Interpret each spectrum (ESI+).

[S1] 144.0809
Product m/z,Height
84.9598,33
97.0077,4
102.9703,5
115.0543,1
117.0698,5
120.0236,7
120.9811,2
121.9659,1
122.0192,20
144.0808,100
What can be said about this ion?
Best ion formula, uncertain: C10H10N+. This ion alone may not settle the call. Retention time: 82 s.

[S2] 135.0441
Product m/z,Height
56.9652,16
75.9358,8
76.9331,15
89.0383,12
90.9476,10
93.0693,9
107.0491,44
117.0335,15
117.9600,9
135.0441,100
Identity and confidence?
Likely formula C8H6O2 ([M+H]+, ion C8H7O2+). Retention time: 83 s.

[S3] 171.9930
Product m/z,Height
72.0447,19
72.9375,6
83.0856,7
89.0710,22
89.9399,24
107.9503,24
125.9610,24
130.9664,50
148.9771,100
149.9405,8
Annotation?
Reads as inorganic or metal-containing ion. Estimated probability 0.80. Retention time: 94 s.

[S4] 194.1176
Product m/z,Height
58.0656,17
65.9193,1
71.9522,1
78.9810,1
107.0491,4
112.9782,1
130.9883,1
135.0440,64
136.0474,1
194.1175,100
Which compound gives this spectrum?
[M]+ of C11H16NO2; a weak lead is (4-carboxyphenyl)methyl-trimethylazanium, C[N+](C)(C)Cc1ccc(C(=O)O)cc1 or something close to it. Estimated probability 0.52. Retention time: 96 s.
Candidates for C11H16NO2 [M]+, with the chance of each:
  (4-carboxyphenyl)methyl-trimethylazanium, C[N+](C)(C)Cc1ccc(C(=O)O)cc1 0.50
  (3-carboxyphenyl)methyl-trimethylazanium, C[N+](C)(C)Cc1cccc(C(=O)O)c1 0.06
  none of these 0.44
Peak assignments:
  m/z 194.1175 C11H16NO2+ (precursor)
  m/z 135.0440 C8H7O2+ (loss of C3H9N)
  m/z 107.0491 C7H7O+ (loss of C4H9NO)
  m/z 58.0656 C3H8N+ (loss of C8H8O2)

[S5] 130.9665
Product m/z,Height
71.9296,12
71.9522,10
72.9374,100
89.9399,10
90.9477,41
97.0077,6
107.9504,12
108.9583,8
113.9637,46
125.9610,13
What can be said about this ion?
Reads as inorganic or metal-containing ion. Estimated probability 0.80. Retention time: 96 s.

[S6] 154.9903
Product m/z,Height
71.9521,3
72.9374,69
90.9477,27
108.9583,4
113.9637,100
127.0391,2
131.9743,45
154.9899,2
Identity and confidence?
Reads as inorganic or metal-containing ion. Estimated probability 0.80. Retention time: 99 s.

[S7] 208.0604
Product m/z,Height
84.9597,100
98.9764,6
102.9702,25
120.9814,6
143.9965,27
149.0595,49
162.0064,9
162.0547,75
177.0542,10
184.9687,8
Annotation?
Likely calcium adduct ion: CaC4H14N3O4+. Estimated probability 0.60. Retention time: 103 s.

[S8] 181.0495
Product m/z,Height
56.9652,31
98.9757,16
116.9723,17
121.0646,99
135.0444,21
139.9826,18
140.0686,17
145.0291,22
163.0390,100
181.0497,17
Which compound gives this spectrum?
[M+H]+ of C9H8O4; probably Caffeic acid, O=C(O)C=Cc1ccc(O)c(O)c1 or a near isomer. Estimated probability 0.71. Retention time: 105 s.
Candidates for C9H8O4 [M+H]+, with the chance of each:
  Caffeic acid, O=C(O)C=Cc1ccc(O)c(O)c1 0.21
  none of these 0.79
Peak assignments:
  m/z 181.0497 C9H9O4+ (precursor)
  m/z 163.0390 C9H7O3+ (loss of H2O)
  m/z 145.0291 C9H5O2+ (loss of 2 H2O)
  m/z 135.0444 C8H7O2+ (loss of CH2O2)

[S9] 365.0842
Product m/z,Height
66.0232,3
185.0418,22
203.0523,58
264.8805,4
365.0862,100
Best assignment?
Best ion formula, uncertain: C15H18NaO9+. This ion alone may not settle the call. Estimated probability 0.81. Retention time: 107 s.
Peak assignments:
  m/z 365.0862 C15H18NaO9+ (precursor)
  m/z 203.0523 C6H12NaO6+ (loss of C9H6O3)
  m/z 185.0418 C6H10NaO5+ (loss of C9H8O4)

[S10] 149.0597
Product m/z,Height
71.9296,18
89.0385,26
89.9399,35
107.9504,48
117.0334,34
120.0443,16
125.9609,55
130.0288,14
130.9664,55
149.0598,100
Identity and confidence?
Likely formula C9H8O2 ([M+H]+, ion C9H9O2+). Retention time: 112 s.

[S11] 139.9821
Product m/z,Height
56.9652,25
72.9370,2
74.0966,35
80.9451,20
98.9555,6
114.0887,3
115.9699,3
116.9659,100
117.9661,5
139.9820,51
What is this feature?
Reads as inorganic or metal-containing ion. Estimated probability 0.80. Retention time: 114 s.

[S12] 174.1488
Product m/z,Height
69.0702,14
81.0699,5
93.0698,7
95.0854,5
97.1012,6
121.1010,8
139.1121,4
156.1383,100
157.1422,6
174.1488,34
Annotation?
Tentatively 9-aminononanoic acid, NCCCCCCCCC(=O)O (C9H19NO2, [M+H]+). Estimated probability 0.68. Retention time: 116 s.
Candidates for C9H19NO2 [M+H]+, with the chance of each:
  9-aminononanoic acid, NCCCCCCCCC(=O)O 0.68
  none of these 0.32
Peak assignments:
  m/z 174.1488 C9H20NO2+ (precursor)
  m/z 156.1383 C9H18NO+ (loss of H2O)
  m/z 121.1010 C9H13+ (loss of 2 H2O + NH3)
  m/z 97.1012 C7H13+ (loss of C2H7NO2)
  m/z 95.0854 C7H11+ (loss of C2H9NO2)
  m/z 93.0698 C7H9+ (loss of C2H11NO2)
  m/z 81.0699 C6H9+ (loss of C3H11NO2)
  m/z 69.0702 C5H9+ (loss of C4H11NO2)

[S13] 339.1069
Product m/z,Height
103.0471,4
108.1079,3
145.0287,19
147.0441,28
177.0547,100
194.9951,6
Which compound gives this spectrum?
Best ion formula, uncertain: C16H19O8+. Estimated probability 0.79. Retention time: 117 s.
Peak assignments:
  m/z 177.0547 C10H9O3+ (loss of C6H10O5)
  m/z 147.0441 C9H7O2+ (loss of C7H12O6)
  m/z 145.0287 C9H5O2+ (loss of C7H14O6)

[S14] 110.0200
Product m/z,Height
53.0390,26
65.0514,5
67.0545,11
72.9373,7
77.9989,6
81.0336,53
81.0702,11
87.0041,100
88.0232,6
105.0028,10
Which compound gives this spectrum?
Likely magnesium adduct ion: MgC2H4N3O+. This scan alone may not settle the call. Estimated probability 0.90. Retention time: 121 s.

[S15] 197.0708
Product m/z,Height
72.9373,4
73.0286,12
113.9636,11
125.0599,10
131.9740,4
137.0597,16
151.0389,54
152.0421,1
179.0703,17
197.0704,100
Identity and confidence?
Best ion formula, uncertain: C12H9N2O+. This ion alone may not settle the call. Much of the strong signal is not assigned to this ion. Retention time: 122 s.

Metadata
Source given for the study: C57BL/6N
Mass spectrometer: Q Exactive
Method: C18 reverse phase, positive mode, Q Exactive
Material: rodent bedding
Extract: methanol-water (1:1)
Time: surgery
Latitude and longitude as deposited: 42.06 N, 87.67 W
Project: ONR Primary - Stool
Tags: sleep, GNPS, ONR, Stool, Metabolomics
